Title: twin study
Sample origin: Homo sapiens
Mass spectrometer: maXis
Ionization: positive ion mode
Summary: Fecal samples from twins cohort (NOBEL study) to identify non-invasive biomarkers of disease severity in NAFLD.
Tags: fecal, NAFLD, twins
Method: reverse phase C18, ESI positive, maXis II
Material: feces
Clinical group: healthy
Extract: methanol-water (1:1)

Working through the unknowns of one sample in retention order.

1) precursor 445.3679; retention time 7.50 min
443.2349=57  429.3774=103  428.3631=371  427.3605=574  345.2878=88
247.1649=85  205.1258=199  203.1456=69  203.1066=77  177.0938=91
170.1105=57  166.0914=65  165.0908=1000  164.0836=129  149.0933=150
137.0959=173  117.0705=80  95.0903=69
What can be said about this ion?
Likely formula C29H48O3 ([M+H]+, ion C29H49O3+). Class: Prenol lipids. Confidence 0.79.
Fragment ions: 137.0959: C9H13O+; 165.0908: C10H13O2+; 203.1066: C13H15O2+; 428.3631: C29H48O2+•

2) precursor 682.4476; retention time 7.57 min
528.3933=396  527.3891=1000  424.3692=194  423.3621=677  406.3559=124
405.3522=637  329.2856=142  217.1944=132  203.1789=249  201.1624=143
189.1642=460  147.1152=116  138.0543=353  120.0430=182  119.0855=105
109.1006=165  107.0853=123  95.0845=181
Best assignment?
Tentative composition C44H60NO5+.

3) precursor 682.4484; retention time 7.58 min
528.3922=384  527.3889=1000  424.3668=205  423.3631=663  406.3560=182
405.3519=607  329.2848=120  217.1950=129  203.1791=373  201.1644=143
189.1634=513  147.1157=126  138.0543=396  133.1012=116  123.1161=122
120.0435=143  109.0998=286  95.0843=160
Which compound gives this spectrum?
Tentative composition C44H60NO5+.

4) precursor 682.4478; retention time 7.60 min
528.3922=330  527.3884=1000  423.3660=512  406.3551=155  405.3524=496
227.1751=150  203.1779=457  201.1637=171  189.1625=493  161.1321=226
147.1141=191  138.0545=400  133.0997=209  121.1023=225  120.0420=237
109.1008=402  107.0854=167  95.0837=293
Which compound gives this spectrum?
Tentative composition C44H60NO5+.

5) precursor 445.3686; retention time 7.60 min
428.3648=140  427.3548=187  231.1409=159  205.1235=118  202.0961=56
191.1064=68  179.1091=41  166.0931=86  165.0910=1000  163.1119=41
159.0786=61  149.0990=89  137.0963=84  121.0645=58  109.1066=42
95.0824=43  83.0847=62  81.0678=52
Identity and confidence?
Likely formula C29H48O3 ([M+H]+, ion C29H49O3+). A better scan would help confirm this. Confidence 0.75.
Fragment ions: 83.0847: C6H11+; 121.0645: C8H9O+; 137.0963: C9H13O+; 163.1119: C11H15O+; 165.0910: C10H13O2+; 191.1064: C12H15O2+; 427.3548: C29H47O2+ (H2O lost)

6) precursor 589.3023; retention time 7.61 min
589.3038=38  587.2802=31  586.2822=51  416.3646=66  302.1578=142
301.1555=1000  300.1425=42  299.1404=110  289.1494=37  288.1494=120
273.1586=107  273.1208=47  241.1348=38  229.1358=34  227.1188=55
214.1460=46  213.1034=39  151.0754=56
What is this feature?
Likely formula C33H40N4O6 ([M+H]+, ion C33H41N4O6+). Confidence 0.74.
Candidates for C33H40N4O6 [M+H]+, with the chance of each: CCC1=C(C)C(=Cc2[nH]c(Cc3[nH]c(C=C4NC(=O)C(CC)=C4C)c(C)c3CCC(=O)O)c(CCC(=O)O)c2C)NC1=O (25%); CCC1=C(C)C(=Cc2[nH]c(Cc3[nH]c(C=C4NC(=O)C(C)=C4CC)c(C)c3CCC(=O)O)c(CCC(=O)O)c2C)NC1=O (20%); CCC1=C(C)C(=O)N=C1Cc1[nH]c(Cc2[nH]c(CC3=NC(=O)C(C)=C3CC)c(C)c2CCC(=O)O)c(CCC(=O)O)c1C (6%); CCC1=C(C)C(=O)NC1=Cc1[nH]c(Cc2[nH]c(CC3=NC(=O)C(C)=C3CC)c(CCC(=O)O)c2C)c(C)c1CCC(=O)O (4%); none of these (45%)
Fragment ions: 151.0754: C9H11O2+; 273.1586: C16H21N2O2+; 288.1494: C21H20O+•; 299.1404: C20H17N3+•; 301.1555: C20H19N3+•; 589.3038: precursor

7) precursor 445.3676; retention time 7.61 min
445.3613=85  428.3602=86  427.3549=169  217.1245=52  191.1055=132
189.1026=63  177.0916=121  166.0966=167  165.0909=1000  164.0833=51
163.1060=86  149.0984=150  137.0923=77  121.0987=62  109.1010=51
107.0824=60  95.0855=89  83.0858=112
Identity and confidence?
Likely formula C29H48O3 ([M+H]+, ion C29H49O3+). Class: Prenol lipids. Confidence 0.80.
Fragment ions: 83.0858: C6H11+; 95.0855: C7H11+; 109.1010: C8H13+; 165.0909: C10H13O2+; 191.1055: C12H15O2+; 427.3549: C29H47O2+ (H2O lost); 445.3613: precursor

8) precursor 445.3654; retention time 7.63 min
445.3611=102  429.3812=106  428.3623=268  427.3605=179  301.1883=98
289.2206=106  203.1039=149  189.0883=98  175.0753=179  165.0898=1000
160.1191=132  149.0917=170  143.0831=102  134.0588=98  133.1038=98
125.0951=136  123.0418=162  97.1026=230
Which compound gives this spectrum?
Likely formula C29H48O3 ([M+H]+, ion C29H49O3+). Class: Prenol lipids. A better scan would help confirm this. Confidence 0.70.
Fragment ions: 125.0951: C8H13O+; 165.0898: C10H13O2+; 175.0753: C11H11O2+; 428.3623: C29H48O2+•; 445.3611: precursor

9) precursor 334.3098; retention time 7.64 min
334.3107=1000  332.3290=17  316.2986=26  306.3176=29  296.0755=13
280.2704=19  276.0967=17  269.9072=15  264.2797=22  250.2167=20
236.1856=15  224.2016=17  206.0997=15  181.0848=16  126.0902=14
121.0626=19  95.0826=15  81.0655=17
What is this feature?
Tentative composition C22H40NO+.

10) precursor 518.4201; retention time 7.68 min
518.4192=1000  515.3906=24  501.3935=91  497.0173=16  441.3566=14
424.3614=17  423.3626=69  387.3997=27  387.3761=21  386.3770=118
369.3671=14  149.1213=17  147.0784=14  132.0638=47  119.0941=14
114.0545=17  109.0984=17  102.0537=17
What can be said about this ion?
Tentative composition C32H56NO4+.

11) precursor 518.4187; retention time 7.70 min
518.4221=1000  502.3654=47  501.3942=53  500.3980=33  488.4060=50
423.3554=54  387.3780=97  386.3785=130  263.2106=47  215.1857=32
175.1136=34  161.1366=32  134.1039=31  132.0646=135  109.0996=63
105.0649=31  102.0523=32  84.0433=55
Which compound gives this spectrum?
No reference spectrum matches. No confident formula. Precursor loses CH2O to 488.4060. Small ions: 132.0646 C5H10NO3+, 105.0649 C3H9N2O2+.

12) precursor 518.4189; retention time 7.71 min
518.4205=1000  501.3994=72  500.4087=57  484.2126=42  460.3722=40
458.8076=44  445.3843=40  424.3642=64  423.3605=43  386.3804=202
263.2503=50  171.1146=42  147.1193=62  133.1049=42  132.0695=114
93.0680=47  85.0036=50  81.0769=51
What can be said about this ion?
Tentative composition C32H56NO4+. A better scan would help confirm this.

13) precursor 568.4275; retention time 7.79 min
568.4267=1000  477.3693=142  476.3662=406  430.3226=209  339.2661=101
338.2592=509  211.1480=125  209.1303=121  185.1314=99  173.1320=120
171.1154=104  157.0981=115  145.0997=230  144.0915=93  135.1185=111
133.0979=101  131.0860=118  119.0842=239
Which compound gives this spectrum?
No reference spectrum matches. No confident formula. Small ions: 173.1320 C13H17+, 171.1154 C13H15+.

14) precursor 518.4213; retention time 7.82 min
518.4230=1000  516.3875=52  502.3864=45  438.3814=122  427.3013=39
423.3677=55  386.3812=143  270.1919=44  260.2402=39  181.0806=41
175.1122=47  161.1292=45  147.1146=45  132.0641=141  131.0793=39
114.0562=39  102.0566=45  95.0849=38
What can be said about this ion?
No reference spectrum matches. No confident formula. Small ions: 95.0849 C7H11+.

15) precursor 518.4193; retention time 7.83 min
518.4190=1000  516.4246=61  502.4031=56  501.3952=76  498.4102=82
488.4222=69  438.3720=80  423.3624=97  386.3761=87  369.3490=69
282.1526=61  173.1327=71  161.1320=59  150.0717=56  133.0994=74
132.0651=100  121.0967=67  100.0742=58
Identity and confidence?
Tentative composition C32H56NO4+.

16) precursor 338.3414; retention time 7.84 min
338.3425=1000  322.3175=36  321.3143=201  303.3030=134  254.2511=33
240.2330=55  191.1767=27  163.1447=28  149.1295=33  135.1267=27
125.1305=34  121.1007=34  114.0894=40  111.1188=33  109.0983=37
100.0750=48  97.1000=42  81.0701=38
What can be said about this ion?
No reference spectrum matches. Candidate ion formulas, none certain: C22H44NO+, score 0.79. The first would be C22H43NO as [M+H]+. Under C22H44NO+: assigned ions: 321.3143 C22H41O+, 303.3030 C22H39+, 121.1007 C9H13+, 100.0750 C5H10NO+, 97.1000 C7H13+, 81.0701 C6H9+. Precursor loses NH3 to 321.3143, H2O + NH3 to 303.3030.

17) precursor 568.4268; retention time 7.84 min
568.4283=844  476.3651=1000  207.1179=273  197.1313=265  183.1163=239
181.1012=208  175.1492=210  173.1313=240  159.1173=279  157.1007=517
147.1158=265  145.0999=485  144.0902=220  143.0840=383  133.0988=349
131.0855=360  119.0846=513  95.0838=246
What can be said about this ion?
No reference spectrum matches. No confident formula. Small ions: 173.1313 C13H17+, 157.1007 C12H13+, 147.1158 C11H15+, 145.0999 C11H13+, 131.0855 C10H11+, 119.0846 C9H11+.

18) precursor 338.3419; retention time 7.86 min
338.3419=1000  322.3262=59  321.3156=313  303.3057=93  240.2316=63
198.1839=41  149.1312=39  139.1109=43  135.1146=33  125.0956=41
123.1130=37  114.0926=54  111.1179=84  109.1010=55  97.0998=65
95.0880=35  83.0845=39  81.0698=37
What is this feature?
Ion formula C22H44NO+; adduct and structure open. A better scan would help confirm this.

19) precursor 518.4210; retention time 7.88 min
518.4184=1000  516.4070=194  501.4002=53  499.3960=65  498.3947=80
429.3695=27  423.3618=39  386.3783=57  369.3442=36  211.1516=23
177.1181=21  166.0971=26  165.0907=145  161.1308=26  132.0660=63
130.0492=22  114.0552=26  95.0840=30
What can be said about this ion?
Tentative composition C32H56NO4+. A better scan would help confirm this.

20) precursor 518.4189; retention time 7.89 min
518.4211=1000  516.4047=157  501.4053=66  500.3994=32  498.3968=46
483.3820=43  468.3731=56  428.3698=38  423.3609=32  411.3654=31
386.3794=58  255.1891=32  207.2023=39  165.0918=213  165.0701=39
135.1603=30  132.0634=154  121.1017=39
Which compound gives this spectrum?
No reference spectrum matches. No confident formula.

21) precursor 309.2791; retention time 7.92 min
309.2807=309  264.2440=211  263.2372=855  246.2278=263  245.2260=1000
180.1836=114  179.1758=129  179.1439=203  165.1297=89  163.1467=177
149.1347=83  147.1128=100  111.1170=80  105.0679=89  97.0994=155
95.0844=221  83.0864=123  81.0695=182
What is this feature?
Ion formula C20H37O2+; adduct and structure open. A better scan would help confirm this.

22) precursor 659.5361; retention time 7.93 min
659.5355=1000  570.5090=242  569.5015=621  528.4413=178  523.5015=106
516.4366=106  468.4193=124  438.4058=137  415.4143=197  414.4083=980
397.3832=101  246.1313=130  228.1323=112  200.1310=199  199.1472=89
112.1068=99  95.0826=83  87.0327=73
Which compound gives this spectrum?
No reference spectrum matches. No confident formula.

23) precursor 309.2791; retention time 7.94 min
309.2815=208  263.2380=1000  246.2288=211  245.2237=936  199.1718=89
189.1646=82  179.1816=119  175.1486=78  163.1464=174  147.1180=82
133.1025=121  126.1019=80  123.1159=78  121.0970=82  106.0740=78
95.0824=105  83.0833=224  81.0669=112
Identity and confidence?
Ion formula C20H37O2+; adduct and structure open. Some main peaks are unassigned, so the spectrum may be mixed.

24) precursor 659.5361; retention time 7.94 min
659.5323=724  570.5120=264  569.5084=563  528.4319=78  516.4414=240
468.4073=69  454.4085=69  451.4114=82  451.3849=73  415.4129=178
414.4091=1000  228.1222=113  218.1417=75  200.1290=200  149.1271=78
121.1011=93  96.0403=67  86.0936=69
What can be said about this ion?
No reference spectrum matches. No confident formula. Small ions: 121.1011 C9H13+.

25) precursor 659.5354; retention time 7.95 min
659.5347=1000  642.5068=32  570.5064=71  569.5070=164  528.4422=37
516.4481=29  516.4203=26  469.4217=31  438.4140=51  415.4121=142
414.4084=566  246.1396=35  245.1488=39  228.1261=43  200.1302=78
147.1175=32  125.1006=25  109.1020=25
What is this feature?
Tentative composition C40H71N2O5+. Confidence 0.52.
Fragment ions: 200.1302: C13H16N2+•; 245.1488: C11H21N2O4+; 414.4084: C29H52N+; 469.4217: C29H57O4+; 570.5064: C34H68NO5+ (C6H3N lost); 642.5068: C40H68NO5+ (NH3 lost); 659.5347: precursor
